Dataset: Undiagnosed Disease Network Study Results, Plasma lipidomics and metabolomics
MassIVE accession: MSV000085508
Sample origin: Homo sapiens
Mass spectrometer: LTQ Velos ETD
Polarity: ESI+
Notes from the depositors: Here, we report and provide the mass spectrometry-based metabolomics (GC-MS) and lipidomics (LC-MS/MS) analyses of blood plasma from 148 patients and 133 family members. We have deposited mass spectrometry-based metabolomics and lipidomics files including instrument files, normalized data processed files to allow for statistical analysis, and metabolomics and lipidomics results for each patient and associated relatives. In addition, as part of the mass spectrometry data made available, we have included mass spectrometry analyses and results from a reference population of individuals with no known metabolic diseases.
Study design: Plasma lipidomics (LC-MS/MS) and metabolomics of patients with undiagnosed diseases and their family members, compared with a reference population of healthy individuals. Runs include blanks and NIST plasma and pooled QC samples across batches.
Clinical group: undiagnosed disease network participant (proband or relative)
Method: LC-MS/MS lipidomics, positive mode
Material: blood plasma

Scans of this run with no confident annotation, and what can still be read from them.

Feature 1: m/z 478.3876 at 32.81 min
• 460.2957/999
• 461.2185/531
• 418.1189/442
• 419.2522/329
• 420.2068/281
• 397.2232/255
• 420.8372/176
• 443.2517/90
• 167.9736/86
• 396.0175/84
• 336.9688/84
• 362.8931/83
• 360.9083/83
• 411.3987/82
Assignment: Tentative composition C29H52NO4+. Much of the strong signal is not assigned to this ion.

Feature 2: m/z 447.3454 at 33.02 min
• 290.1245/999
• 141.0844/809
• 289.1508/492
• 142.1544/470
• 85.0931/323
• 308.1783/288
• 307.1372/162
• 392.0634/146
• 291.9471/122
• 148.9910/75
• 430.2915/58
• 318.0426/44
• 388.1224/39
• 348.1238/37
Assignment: Tentative composition C28H47O4+. A better scan would help confirm this. Much of the strong signal is not assigned to this ion.

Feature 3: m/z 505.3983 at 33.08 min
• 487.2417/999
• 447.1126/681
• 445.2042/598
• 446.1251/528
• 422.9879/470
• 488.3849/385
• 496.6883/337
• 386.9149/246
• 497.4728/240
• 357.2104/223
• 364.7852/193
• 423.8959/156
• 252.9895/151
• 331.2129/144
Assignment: Tentative composition C30H53N2O4+. A better scan would help confirm this. Much of the strong signal is not assigned to this ion.

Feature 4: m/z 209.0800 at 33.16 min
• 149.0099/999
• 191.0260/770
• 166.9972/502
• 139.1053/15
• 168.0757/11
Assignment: Tentative composition C11H13O4+. Much of the strong signal is not assigned to this ion.

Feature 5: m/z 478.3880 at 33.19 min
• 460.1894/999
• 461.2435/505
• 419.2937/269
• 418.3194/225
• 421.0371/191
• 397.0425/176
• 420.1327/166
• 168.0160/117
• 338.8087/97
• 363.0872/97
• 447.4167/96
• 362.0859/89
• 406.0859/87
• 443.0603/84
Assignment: Tentative composition C29H52NO4+. A better scan would help confirm this. Much of the strong signal is not assigned to this ion.

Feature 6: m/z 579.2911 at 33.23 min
• 301.1406/999 <C16H22NaO4+>
• 95.0852/336 <C7H11+>
• 109.1009/239 <C8H13+>
• 123.1168/110 <C9H15+>
• 97.1008/108 <C7H13+>
• 239.2372/99 <C16H31O+>
• 111.1165/81 <C8H15+>
• 266.2531/71
• 137.1317/57 <C10H17+>
• 357.1457/54 <C22H22NaO3+>
• 125.1322/45 <C9H17+>
• 96.0894/43
• 543.9147/40
• 240.2385/40
Assignment: Tentative composition C32H44NaO8+. Estimated probability 0.59.

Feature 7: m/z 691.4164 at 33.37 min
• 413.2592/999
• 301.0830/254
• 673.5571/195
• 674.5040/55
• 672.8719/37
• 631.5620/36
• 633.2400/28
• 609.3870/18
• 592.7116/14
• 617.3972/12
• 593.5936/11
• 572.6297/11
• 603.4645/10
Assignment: Tentative composition C40H60NaO8+. A better scan would help confirm this. Much of the strong signal is not assigned to this ion.

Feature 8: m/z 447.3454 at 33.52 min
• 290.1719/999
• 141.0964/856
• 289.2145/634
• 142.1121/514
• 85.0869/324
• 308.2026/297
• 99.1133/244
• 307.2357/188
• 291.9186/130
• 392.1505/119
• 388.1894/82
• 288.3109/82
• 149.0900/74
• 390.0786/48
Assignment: Tentative composition C28H47O4+. Much of the strong signal is not assigned to this ion.
